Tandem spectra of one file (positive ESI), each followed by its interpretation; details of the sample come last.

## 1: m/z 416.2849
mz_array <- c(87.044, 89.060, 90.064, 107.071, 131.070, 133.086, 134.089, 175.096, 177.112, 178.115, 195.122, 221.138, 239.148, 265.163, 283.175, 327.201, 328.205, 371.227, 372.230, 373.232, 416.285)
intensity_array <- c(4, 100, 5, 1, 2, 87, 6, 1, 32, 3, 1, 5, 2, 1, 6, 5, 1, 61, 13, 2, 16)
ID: C18H42NO9+; most likely C18H38O9 as [M+NH4]+. No structure assigned. RT = 2.0 min.
Fragment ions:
87.044 C4H7O2+
89.060 C4H9O2+
133.086 C6H13O3+
177.112 C8H17O4+
221.138 C10H21O5+
283.175 C12H27O7+
327.201 C14H31O8+ (loss of C4H11NO)
371.227 C16H35O9+ (loss of C2H7N)
416.285 precursor
Possible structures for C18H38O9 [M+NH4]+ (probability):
41% 3,6,9,12,15,18,21,24-octaoxahexacosan-1-ol, CCOCCOCCOCCOCCOCCOCCOCCOCCO
59% none of these

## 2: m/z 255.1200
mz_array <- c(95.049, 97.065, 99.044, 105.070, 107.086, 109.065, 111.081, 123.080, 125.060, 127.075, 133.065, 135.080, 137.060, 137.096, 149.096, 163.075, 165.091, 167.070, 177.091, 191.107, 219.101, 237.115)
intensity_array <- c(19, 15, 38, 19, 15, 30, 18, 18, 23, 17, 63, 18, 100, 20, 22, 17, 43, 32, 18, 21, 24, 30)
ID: By mass alone: 127.075 C7H11O2+, 111.081 C7H11O+, 105.070 C8H9+, 99.044 C5H7O2+, 97.065 C6H9O+. Tentative formulas, best first: C11H20NaO5+, score 0.08. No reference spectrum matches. RT = 2.0 min

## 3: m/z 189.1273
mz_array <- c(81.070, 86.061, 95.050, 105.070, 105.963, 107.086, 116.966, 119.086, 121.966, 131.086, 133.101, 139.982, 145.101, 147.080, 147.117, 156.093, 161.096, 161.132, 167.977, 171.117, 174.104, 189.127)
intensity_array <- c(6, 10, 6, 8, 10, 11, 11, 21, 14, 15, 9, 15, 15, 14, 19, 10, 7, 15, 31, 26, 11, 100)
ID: Losses from the precursor: H2O to 171.117, CO to 161.132, C2H2O to 147.117, C3H6 to 147.080. By mass alone: 171.117 C13H15+, 161.132 C12H17+, 147.117 C11H15+, 145.101 C11H13+, 133.101 C10H13+, 131.086 C10H11+, 119.086 C9H11+, 107.086 C8H11+, 105.070 C8H9+, 95.050 C6H7O+, 81.070 C6H9+. Formula: undetermined. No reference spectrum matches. RT = 2.0 min

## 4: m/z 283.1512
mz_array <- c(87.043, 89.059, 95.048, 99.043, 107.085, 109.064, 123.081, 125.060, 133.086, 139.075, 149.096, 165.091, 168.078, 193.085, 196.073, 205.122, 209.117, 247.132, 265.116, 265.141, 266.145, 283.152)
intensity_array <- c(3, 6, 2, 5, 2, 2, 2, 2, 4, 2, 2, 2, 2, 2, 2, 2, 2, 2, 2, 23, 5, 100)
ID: C13H24NaO5+; most likely C13H24O5 as [M+Na]+. No structure assigned. RT = 2.0 min.
Fragment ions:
87.043 C4H7O2+
89.059 C4H9O2+
95.048 C6H7O+
99.043 C5H7O2+
125.060 C7H9O2+
133.086 C6H13O3+
139.075 C8H11O2+
149.096 C10H13O+
165.091 C10H13O2+
205.122 C13H17O2+ (loss of H7NaO3)
209.117 C12H17O3+ (loss of CH7NaO2)
265.141 C13H22NaO4+ (loss of H2O)
283.152 precursor

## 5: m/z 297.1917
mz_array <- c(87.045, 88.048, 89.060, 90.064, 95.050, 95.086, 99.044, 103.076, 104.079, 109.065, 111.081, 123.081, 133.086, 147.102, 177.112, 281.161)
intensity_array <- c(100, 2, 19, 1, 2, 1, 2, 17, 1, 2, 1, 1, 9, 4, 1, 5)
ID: Tentatively hexaethylene glycol monomethyl ether, COCCOCCOCCOCCOCCOCCO (C13H28O7, [M+H]+). RT = 2.0 min.
Fragment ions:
87.045 C4H7O2+
89.060 C4H9O2+
103.076 C5H11O2+
133.086 C6H13O3+
281.161 C12H25O7+ (loss of CH4)
Possible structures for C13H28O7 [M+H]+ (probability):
57% hexaethylene glycol monomethyl ether, COCCOCCOCCOCCOCCOCCO
43% none of these

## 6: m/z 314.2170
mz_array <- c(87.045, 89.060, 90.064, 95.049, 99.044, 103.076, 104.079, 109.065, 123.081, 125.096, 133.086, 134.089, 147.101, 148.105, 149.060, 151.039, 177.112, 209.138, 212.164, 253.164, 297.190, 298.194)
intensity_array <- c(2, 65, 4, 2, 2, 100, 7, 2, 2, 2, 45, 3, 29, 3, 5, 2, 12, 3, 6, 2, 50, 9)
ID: Likely hexaethylene glycol monomethyl ether, COCCOCCOCCOCCOCCOCCO (C13H28O7, [M+NH4]+). RT = 2.0 min.
Fragment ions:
89.060 C4H9O2+
103.076 C5H11O2+ from *CCOCCOC
133.086 C6H13O3+
147.101 C7H15O3+ from *CCOCCOCCOC
149.060 C9H9O2+
212.164 C12H22NO2+
297.190 C13H29O7+ (loss of NH3)
Possible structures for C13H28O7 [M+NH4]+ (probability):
79% hexaethylene glycol monomethyl ether, COCCOCCOCCOCCOCCOCCO
21% none of these

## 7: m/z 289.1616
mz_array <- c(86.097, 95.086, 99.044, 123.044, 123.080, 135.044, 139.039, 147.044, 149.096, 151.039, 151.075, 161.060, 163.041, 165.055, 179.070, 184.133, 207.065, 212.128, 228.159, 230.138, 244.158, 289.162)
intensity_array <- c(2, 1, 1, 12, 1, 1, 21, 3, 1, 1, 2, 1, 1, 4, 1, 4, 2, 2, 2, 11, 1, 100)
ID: Composition C12H26NaO6+; not identified further. This ion alone may not settle the call. RT = 2.0 min

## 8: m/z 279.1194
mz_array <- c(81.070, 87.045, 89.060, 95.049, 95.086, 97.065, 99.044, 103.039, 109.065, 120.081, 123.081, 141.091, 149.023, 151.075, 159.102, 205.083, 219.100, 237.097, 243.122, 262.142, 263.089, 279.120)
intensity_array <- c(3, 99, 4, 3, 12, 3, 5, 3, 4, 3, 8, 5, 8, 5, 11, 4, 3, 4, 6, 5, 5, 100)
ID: Ion formula probably C13H20NaO5+. This ion alone may not settle the call. RT = 2.0 min.
Fragment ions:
87.045 C4H7O2+
89.060 C4H9O2+
95.086 C7H11+
99.044 C5H7O2+
109.065 C7H9O+
141.091 C8H13O2+
149.023 C8H5O3+
151.075 C9H11O2+
159.102 C8H15O3+
243.122 C12H19O5+ (loss of CHNa)
263.089 C12H16NaO5+ (loss of CH4)
279.120 precursor

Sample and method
Listed for the study as a whole: Homo sapiens, environmental samples
Acquired on: Orbitrap (Q-Exactive)
Study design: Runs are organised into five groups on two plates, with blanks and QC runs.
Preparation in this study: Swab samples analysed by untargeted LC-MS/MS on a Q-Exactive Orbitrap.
Run details: material: swab
